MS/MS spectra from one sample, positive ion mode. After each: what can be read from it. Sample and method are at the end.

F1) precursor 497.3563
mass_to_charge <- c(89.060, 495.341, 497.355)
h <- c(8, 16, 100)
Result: Ion formula probably C30H50NaO4+. A better scan would help confirm this. RT 8.6 min.

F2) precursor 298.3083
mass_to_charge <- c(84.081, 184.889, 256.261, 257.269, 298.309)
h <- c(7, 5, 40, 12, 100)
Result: C19H40NO+; most likely C19H39NO as [M+H]+. No structure assigned. Confidence 0.87. RT 9.2 min.
Annotated peaks: 84.081: C5H10N+; 256.261: C16H34NO+ (loss of C3H6); 298.309: precursor

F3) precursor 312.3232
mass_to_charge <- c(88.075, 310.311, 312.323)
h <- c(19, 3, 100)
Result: C20H42NO+; most likely C20H41NO as [M+H]+. No structure assigned. Confidence 0.88. RT 9.3 min.
Structure candidates for C20H41NO [M+H]+, most likely first: 4-hexadecylmorpholine, CCCCCCCCCCCCCCCCN1CCOCC1 (20%); other (80%)
Annotated peaks: 88.075: C4H10NO+; 312.323: precursor

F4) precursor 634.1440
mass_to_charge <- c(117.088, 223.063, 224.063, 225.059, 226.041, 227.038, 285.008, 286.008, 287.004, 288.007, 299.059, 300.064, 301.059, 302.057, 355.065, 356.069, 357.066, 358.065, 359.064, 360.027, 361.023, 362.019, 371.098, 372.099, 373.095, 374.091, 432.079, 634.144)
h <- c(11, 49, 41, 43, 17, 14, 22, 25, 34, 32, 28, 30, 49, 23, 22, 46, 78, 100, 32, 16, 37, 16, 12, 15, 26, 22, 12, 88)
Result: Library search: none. Formula candidates: C28H28NO16+, score 0.15. RT 9.4 min.

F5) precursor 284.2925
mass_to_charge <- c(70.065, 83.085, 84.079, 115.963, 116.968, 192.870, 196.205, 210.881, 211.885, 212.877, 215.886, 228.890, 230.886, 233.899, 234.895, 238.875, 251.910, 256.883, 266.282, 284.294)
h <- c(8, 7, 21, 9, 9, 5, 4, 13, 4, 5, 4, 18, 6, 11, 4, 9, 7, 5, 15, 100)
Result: C18H38NO+; most likely C18H37NO as [M+H]+. No structure assigned. RT 9.7 min.

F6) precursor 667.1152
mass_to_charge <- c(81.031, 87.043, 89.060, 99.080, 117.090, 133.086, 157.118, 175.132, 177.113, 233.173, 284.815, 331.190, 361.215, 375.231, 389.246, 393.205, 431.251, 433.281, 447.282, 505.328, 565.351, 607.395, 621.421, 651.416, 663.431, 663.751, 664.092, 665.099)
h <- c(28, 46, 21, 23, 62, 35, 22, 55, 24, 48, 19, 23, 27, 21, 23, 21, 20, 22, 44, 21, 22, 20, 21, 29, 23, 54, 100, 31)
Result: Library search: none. No formula scored well. Small ions: 89.060 C4H9O2+, 87.043 C4H7O2+. Often a marker: 89.060 (polyethylene glycol unit); isomers are possible. RT 9.8 min.

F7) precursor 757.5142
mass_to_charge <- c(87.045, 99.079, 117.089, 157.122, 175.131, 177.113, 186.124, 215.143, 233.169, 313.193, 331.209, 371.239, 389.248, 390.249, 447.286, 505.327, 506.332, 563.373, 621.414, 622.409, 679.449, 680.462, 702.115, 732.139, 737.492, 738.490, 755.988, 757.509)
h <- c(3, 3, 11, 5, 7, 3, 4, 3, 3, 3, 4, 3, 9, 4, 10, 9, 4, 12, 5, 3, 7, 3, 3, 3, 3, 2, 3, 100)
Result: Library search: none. No formula scored well. Small ions: 87.045 C4H7O2+. RT 9.9 min.

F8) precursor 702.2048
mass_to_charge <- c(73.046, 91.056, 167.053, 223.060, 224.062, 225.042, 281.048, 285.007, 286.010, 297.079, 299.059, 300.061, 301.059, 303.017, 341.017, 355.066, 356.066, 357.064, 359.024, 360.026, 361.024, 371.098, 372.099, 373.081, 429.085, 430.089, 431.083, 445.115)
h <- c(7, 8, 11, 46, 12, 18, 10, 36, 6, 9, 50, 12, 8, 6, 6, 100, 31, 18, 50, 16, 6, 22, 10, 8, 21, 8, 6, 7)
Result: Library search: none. Formula candidates: C33H36NO16+, score 0.14. RT 9.9 min.

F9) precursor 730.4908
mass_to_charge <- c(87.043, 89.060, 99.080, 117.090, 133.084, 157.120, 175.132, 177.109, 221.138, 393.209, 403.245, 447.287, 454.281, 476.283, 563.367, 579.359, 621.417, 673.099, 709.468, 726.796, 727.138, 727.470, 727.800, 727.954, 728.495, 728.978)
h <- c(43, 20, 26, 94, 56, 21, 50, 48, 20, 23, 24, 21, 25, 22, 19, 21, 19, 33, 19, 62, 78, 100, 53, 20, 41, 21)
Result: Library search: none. No formula scored well. Small ions: 89.060 C4H9O2+, 87.043 C4H7O2+. Often a marker: 89.060 (polyethylene glycol unit); isomers are possible. RT 9.9 min.

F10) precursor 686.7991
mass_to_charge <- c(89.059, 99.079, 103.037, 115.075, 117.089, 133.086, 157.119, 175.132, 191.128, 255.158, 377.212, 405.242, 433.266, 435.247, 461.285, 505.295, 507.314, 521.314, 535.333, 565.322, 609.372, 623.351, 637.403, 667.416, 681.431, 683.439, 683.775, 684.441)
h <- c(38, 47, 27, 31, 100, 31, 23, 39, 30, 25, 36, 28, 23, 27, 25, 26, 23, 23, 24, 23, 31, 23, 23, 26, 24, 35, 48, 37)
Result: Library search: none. No formula scored well. Small ions: 103.037 C4H7O3+, 89.059 C4H9O2+. Often a marker: 89.059 (polyethylene glycol unit); isomers are possible. RT 10.0 min.

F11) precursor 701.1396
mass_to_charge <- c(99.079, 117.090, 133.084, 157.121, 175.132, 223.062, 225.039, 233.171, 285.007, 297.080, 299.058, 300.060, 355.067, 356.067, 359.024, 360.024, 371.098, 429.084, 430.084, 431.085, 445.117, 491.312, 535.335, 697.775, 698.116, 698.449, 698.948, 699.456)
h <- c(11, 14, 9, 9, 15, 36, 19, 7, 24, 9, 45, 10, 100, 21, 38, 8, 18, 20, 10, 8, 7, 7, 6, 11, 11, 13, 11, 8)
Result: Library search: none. Formula candidates: C25H33O23+, score 0.20. RT 10.0 min.

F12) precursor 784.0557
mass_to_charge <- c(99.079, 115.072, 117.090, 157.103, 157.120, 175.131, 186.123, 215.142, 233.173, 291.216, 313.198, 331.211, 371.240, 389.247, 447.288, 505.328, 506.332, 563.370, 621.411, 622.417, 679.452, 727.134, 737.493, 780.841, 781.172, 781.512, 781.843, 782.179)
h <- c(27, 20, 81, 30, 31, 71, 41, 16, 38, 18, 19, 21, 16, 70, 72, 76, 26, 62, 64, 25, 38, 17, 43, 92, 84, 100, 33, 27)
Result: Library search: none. No formula scored well. RT 10.0 min.

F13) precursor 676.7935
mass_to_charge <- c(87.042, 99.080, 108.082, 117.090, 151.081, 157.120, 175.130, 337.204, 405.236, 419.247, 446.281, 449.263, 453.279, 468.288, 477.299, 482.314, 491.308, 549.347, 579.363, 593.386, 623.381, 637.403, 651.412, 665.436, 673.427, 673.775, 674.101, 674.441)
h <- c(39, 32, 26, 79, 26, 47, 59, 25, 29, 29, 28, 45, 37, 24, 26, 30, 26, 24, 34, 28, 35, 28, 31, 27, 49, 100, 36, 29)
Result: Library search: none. No formula scored well. Small ions: 108.082 C7H10N+, 87.042 C4H7O2+. RT 10.2 min.

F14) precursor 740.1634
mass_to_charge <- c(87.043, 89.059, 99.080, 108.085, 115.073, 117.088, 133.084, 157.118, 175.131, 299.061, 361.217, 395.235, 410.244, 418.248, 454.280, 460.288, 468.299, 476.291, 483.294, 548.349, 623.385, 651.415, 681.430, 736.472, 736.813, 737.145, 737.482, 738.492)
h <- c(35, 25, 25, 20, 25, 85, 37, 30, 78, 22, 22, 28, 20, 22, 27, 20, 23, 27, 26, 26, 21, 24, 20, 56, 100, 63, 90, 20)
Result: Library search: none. No formula scored well. Small ions: 89.059 C4H9O2+, 87.043 C4H7O2+. Often a marker: 89.059 (polyethylene glycol unit); isomers are possible. RT 10.4 min.

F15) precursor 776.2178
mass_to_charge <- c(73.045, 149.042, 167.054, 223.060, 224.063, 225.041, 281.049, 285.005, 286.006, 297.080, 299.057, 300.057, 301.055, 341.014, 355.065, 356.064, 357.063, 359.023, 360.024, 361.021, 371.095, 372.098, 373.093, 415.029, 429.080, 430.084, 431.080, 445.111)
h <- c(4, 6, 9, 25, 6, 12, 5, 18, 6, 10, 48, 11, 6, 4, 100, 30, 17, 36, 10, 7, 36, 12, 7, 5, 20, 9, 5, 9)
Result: Reads as siloxane background ion. Confidence 0.95. RT 10.4 min.

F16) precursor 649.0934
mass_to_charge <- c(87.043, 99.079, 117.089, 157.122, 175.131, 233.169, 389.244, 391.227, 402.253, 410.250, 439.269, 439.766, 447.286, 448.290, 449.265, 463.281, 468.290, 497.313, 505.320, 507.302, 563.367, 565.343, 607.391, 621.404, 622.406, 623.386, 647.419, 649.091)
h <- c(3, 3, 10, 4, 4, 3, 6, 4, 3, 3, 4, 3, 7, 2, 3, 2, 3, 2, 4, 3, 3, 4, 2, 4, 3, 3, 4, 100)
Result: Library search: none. No formula scored well. Small ions: 87.043 C4H7O2+. RT 10.4 min.

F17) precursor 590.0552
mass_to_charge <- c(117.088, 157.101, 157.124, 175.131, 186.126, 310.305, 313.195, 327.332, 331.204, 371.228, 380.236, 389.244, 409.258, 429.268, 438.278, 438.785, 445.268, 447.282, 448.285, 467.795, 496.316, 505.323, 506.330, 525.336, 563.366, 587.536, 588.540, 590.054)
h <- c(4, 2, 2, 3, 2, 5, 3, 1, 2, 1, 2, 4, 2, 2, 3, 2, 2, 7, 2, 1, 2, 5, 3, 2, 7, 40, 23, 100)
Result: Reads as inorganic or metal-containing ion. A better scan would help confirm this. Confidence 0.69. RT 10.7 min.

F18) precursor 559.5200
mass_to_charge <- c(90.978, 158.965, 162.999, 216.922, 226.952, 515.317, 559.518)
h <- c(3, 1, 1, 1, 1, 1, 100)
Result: Reads as inorganic or metal-containing ion. Confidence 0.80. RT 11.9 min.

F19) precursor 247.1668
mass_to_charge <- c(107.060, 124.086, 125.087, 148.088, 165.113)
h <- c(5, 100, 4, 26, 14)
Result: Ion formula probably C12H19N6+. Confidence 0.74. RT 12.5 min.
Annotated peaks: 107.060: C6H7N2+; 124.086: C6H10N3+; 148.088: C8H10N3+ (loss of C4H9N3); 165.113: C8H13N4+ (loss of C4H6N2)

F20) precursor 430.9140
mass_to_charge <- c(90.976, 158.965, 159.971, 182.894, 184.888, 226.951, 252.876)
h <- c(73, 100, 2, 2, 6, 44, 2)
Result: Reads as inorganic or metal-containing ion. Confidence 0.80. RT 12.5 min.

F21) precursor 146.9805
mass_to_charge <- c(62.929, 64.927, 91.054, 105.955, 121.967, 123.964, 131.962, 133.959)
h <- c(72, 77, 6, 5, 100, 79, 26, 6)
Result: Reads as inorganic or metal-containing ion. Confidence 0.80. RT 12.5 min.

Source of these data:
Sample origin: Rattus norvegicus
Acquired on: impact
Study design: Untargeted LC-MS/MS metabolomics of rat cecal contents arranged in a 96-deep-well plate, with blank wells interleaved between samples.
Sample metadata: method: C18 reversed-phase UHPLC, positive mode, Bruker maXis Impact; material: cecal content
MassIVE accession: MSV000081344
